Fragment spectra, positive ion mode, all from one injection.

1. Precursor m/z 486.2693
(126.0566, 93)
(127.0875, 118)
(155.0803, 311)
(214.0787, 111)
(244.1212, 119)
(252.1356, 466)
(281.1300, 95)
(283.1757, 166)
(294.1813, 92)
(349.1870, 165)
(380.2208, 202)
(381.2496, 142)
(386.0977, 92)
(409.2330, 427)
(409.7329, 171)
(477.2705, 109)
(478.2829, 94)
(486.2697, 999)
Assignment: By mass alone: 127.0875 C6H11N2O+. RT = 2.0 min

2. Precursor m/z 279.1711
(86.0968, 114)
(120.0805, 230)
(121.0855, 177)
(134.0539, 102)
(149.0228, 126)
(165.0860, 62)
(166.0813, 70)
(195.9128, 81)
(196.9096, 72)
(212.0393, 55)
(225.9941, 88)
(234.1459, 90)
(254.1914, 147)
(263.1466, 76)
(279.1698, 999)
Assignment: Likely H-Leu-Phe-OH, CC(C)CC(N)C(=O)NC(Cc1ccccc1)C(=O)O or a close isomer (C15H22N2O3, [M+H]+). RT = 2.6 min

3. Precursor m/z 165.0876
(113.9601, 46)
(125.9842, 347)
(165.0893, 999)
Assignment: Tentative composition C8H14NaO2+. Possibly formed in the source. RT = 2.8 min

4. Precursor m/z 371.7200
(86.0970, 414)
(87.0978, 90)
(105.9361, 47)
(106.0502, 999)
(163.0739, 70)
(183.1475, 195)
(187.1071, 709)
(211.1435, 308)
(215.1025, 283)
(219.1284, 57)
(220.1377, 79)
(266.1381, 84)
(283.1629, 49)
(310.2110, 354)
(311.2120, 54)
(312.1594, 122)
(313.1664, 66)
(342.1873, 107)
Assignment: By mass alone: 106.0502 C3H8NO3+, 86.0970 C5H12N+. RT = 3.1 min

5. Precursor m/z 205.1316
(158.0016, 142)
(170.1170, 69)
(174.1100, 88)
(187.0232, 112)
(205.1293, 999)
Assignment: Composition C10H18N2NaO+; not identified further. This ion alone may not settle the call. RT = 3.2 min

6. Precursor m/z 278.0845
(104.0617, 52) [C8H8+•]
(107.0472, 36)
(121.0670, 33)
(131.0590, 24)
(139.0270, 27)
(154.0755, 18)
(167.0158, 45) [C8H7O2S+]
(168.0180, 42)
(169.1004, 122) [C13H13+]
(178.0748, 41)
(182.0701, 22)
(197.0954, 233) [C14H13O+]
(198.0968, 21)
(261.0558, 440)
(262.0632, 22)
(262.0913, 23)
(263.0778, 20)
(278.0827, 999) [C14H16NO3S+ (precursor)]
Assignment: Tentative composition C14H16NO3S+. RT = 3.3 min

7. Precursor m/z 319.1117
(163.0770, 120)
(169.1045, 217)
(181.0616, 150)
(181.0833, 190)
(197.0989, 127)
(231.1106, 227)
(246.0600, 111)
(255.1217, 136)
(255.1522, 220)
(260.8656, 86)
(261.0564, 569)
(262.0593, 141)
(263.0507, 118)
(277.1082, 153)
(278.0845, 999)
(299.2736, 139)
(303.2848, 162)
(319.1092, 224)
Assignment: Tentative composition C16H19N2O3S+. This ion alone may not settle the call. RT = 3.3 min

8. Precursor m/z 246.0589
(103.0561, 105) [C5H8FO+]
(104.0607, 38)
(120.0824, 21)
(131.0610, 103)
(162.0895, 54)
(166.0306, 32) [C8H5FNO2+]
(167.0155, 611) [C8H7O2S+]
(168.0234, 38)
(183.1086, 17)
(184.0431, 81)
(187.0211, 103) [C8H8FO2S+ (piece *CCc1ccc(S(=O)(=O)F)cc1)]
(202.1470, 27)
(226.0515, 324) [C10H12NO3S+]
(227.0576, 54)
(228.0462, 17)
(244.0637, 587)
(244.1023, 17)
(246.0597, 999) [C10H13FNO3S+ (precursor)]
Assignment: Likely 4-(2-acetamidoethyl)benzenesulfonyl fluoride, CC(=O)NCCc1ccc(S(=O)(=O)F)cc1 (C10H12FNO3S, [M+H]+). Class: Benzene and substituted derivatives. RT = 3.5 min.
Possible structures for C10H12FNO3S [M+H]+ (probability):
- 4-(2-acetamidoethyl)benzenesulfonyl fluoride, CC(=O)NCCc1ccc(S(=O)(=O)F)cc1, p=71%
- not listed, p=29%

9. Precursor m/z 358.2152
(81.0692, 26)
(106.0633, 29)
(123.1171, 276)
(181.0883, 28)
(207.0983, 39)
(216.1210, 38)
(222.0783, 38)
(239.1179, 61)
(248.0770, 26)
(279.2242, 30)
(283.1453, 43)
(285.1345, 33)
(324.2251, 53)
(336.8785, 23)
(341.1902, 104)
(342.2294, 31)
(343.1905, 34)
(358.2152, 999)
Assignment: Candidate ion formulas, none certain: C17H32N3O3S+, score 0.43. Precursor loses H2S to 324.2251. By mass alone: 123.1171 C9H15+, 81.0692 C6H9+. RT = 3.5 min

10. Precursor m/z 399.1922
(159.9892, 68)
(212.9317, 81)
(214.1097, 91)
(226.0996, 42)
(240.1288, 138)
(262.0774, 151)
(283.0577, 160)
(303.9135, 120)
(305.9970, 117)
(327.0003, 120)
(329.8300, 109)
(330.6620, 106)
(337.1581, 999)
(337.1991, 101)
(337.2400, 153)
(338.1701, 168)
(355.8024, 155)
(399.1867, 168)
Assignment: Ion C22H27N2O5+, likely [M+H]+ of C22H26N2O5; structure open. Much of the strong signal is not assigned to this ion. RT = 3.8 min

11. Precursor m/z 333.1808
(91.0526, 41)
(113.1058, 68)
(115.0541, 50) [C9H7+]
(142.0959, 48)
(150.0948, 62)
(173.0810, 50) [C8H13O4+]
(174.0920, 32) [C11H12NO+]
(222.1458, 56)
(228.1372, 107) [C15H18NO+]
(229.1443, 48) [C12H21O4+]
(239.1299, 35) [C16H17NO+•]
(242.1402, 50) [C12H20NO4+]
(251.1640, 52) [C15H23O3+]
(287.1408, 47) [C16H19N2O3+]
(287.1787, 83)
(290.1634, 30) [C16H22N2O3+•]
(316.1800, 36) [C18H24N2O3+•]
(333.1804, 999) [C18H25N2O4+ (precursor)]
Assignment: Tentative composition C18H25N2O4+. RT = 4.2 min

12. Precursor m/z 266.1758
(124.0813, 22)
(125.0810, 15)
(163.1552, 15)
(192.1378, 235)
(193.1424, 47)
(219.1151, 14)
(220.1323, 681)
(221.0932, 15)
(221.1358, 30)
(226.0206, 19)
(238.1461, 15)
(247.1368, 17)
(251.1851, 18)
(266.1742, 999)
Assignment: Candidate ion formulas, none certain: C15H24NO3+, score 0.46. Precursor loses C2H6O to 220.1323. RT = 4.5 min

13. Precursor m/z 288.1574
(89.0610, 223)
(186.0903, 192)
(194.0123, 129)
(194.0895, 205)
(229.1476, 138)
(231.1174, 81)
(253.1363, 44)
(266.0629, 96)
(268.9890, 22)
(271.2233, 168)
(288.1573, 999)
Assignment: Tentative composition C15H23NNaO3+. This ion alone may not settle the call. RT = 4.5 min

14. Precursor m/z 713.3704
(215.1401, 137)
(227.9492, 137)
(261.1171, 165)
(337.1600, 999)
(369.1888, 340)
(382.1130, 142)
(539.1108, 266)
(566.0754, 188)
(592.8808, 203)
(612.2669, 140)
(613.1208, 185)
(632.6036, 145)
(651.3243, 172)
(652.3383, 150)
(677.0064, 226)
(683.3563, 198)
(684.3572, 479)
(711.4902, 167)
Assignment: Tentative composition C42H50N4NaO5+. This ion alone may not settle the call. RT = 4.8 min

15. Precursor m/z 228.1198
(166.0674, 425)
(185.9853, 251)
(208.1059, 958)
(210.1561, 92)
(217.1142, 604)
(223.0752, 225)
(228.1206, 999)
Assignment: Tentative composition C9H19NNaO4+. This ion alone may not settle the call. Much of the strong signal is not assigned to this ion. RT = 4.9 min

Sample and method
Species: Homo sapiens
Instrument: maXis
Extract: methanol-water (4:1)
Method: C18 reverse phase, ESI positive, maXis
Material: saliva
Dentition stage: Mixed
Clinical group: healthy, caries free
Data set: Children Saliva
